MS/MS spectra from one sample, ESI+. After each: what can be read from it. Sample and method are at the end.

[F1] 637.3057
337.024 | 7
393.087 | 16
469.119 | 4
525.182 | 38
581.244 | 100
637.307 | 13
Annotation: Tentative composition C33H51O8P2+. Another ion of the same compound would help confirm this. Estimated probability 0.74. Observed at 477 s.
Peaks:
393.087: C15H23O8P2+
469.119: C21H27O8P2+
525.182: C25H35O8P2+
581.244: C29H43O8P2+ (loss of C4H8)
637.307: precursor

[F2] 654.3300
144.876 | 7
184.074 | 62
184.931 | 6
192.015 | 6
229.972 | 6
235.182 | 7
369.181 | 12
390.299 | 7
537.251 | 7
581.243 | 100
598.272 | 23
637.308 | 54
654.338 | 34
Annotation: Tentative composition C33H54NO8P2+. Estimated probability 0.62. Observed at 477 s.
Peaks:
184.074: C5H15NO4P+
369.181: C19H30O5P+
390.299: C24H40NO3+
537.251: C28H43O6P2+
581.243: C29H43O8P2+ (loss of C4H11N)
598.272: C29H46NO8P2+ (loss of C4H8)
637.308: C33H51O8P2+ (loss of NH3)
654.338: precursor

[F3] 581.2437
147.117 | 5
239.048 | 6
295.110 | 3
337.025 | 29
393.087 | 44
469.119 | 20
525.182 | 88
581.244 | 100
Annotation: Precursor loses C4H8 to 525.182. Fragments with one fitting formula: 147.117 C11H15+. No confident formula. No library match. Observed at 480 s.

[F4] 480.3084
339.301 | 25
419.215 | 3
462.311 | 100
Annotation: Tentative composition C23H47NO7P+. This scan alone may not settle the call. Some main peaks are unassigned, so the spectrum may be mixed. Observed at 485 s.

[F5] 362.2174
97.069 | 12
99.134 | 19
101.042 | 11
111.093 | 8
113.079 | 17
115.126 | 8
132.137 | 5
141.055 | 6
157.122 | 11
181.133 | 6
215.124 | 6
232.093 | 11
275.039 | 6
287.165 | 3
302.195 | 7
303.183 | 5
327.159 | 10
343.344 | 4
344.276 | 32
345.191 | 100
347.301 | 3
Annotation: Likely formula C17H28O7 ([M+NH4]+, ion C17H32NO7+). This scan alone may not settle the call. Estimated probability 0.75. Observed at 486 s.
Peaks:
141.055: C7H9O3+
157.122: C9H17O2+
302.195: C15H28NO5+ (loss of C2H4O2)
345.191: C17H29O7+ (loss of NH3)

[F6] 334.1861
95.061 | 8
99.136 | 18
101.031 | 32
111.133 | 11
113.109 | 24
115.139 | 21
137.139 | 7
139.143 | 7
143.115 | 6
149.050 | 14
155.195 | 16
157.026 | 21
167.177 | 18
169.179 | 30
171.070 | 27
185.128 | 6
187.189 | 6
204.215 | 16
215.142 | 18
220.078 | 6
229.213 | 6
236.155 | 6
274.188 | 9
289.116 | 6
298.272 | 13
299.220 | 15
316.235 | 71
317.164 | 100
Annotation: The ion is C15H28NO7+. This scan alone may not settle the call. Observed at 487 s.

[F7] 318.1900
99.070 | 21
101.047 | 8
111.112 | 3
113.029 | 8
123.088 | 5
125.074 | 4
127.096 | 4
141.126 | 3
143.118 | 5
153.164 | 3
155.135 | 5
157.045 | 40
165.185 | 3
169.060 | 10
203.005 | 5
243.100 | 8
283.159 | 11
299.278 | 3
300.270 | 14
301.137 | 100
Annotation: Tentative composition C15H28NO6+. This scan alone may not settle the call. Some main peaks are unassigned, so the spectrum may be mixed. Observed at 502 s.

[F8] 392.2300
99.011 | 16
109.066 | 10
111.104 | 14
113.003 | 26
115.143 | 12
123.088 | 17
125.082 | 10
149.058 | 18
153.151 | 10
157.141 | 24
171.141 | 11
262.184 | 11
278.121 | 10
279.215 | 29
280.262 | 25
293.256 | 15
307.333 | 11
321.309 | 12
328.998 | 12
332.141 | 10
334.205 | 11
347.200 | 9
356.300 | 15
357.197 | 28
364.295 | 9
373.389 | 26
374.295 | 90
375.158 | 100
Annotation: Fragments with one fitting formula: 125.082 C5H9N4+. No confident formula. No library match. Observed at 509 s.

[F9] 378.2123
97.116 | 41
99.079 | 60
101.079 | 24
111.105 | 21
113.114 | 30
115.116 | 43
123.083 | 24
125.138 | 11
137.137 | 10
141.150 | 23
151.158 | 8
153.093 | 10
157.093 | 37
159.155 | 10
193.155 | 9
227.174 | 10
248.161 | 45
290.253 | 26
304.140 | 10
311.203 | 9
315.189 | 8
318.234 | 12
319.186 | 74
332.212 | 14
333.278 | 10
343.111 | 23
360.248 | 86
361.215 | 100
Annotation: Tentative composition C17H32NO8+. This scan alone may not settle the call. Observed at 511 s.

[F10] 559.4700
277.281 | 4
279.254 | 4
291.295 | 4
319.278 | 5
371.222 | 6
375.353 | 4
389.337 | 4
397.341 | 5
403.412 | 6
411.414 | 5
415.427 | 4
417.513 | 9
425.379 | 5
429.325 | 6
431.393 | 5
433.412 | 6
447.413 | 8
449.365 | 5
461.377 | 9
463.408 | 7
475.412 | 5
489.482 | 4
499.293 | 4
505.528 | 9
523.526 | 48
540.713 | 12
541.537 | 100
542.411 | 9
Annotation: Tentative composition C36H63O4+. This scan alone may not settle the call. Observed at 517 s.

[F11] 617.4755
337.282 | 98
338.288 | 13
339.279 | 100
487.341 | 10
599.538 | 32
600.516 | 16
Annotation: Tentative composition C36H66NaO6+. Another ion of the same compound would help confirm this. Observed at 519 s.

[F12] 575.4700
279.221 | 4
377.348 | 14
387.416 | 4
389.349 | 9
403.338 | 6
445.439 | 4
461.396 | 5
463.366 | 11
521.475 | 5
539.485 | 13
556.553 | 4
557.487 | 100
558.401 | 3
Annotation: The ion is C36H63O5+. This scan alone may not settle the call. Some main peaks are unassigned, so the spectrum may be mixed. Observed at 520 s.

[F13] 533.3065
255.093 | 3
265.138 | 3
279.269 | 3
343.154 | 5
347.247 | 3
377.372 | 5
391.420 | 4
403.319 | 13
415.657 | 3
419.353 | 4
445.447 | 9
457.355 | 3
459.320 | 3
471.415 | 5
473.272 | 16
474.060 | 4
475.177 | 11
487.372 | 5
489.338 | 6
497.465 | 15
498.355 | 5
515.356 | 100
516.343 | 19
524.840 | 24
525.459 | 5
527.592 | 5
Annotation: Tentative composition C28H46NaO8+. This scan alone may not settle the call. Observed at 521 s.

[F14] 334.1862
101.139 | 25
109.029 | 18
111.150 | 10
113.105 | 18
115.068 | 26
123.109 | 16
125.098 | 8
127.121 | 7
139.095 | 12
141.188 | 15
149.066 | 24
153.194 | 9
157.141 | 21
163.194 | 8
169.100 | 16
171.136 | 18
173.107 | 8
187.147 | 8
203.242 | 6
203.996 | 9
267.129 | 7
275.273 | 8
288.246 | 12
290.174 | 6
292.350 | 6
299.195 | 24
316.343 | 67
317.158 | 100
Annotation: Fragments with one fitting formula: 173.107 C11H13N2+, 109.029 C6H5O2+. No confident formula. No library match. Observed at 524 s.

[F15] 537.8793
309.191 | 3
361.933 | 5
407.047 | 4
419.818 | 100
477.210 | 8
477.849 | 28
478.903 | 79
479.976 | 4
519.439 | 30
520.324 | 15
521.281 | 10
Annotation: Reads as inorganic or metal-containing ion. This scan alone may not settle the call. Estimated probability 0.78. Observed at 527 s.

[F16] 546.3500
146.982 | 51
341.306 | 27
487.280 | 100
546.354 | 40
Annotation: Probably LPC 18:0, C26H54NO7P, as [M+Na]+. Estimated probability 0.74. Observed at 529 s.
Peaks:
146.982: C2H5NaO4P+
341.306: C21H41O3+
487.280: C23H45NaO7P+ (loss of C3H9N)
546.354: precursor

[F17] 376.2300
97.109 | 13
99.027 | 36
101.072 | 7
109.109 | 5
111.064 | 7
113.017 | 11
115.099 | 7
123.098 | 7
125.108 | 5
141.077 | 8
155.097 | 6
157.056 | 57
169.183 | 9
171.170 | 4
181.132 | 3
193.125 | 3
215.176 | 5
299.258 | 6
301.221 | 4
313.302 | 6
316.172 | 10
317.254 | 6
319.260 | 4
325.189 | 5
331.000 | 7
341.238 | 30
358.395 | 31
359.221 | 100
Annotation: Fragments with one fitting formula: 141.077 C5H9N4O+, 101.072 C4H9N2O+. No confident formula. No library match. Observed at 531 s.

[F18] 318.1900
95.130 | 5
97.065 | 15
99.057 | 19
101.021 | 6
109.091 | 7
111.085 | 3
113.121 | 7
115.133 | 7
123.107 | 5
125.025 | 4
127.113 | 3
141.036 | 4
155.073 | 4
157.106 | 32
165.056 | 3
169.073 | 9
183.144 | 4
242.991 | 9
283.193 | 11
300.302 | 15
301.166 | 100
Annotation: Likely formula C15H24O6 ([M+NH4]+, ion C15H28NO6+). This scan alone may not settle the call. Estimated probability 0.87. Observed at 535 s.
Peaks:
97.065: C6H9O+
301.166: C15H25O6+ (loss of NH3)

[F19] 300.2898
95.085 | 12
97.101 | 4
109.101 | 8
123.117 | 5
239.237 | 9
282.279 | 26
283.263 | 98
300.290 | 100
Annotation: Likely Palmitoylethanolamide, CCCCCCCCCCCCCCCC(=O)NCCO or a close isomer (C18H37NO2, [M+H]+). Estimated probability 0.75. Observed at 536 s.
Possible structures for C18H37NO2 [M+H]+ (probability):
0.75 Palmitoylethanolamide, CCCCCCCCCCCCCCCC(=O)NCCO
0.04 2-aminoethyl hexadecanoate, CCCCCCCCCCCCCCCC(=O)OCCN
0.21 none of these
Peaks:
95.085: C7H11+
109.101: C8H13+
123.117: C9H15+
239.237: C16H31O+ (loss of C2H7NO)
282.279: C18H36NO+ (loss of H2O)
283.263: C18H35O2+ (loss of NH3)
300.290: precursor

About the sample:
Organism or sample type: Homo sapiens
Acquired on: LTQ Velos ETD
Material: blood plasma
Clinical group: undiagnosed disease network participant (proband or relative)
Method: LC-MS/MS lipidomics positive mode
Project: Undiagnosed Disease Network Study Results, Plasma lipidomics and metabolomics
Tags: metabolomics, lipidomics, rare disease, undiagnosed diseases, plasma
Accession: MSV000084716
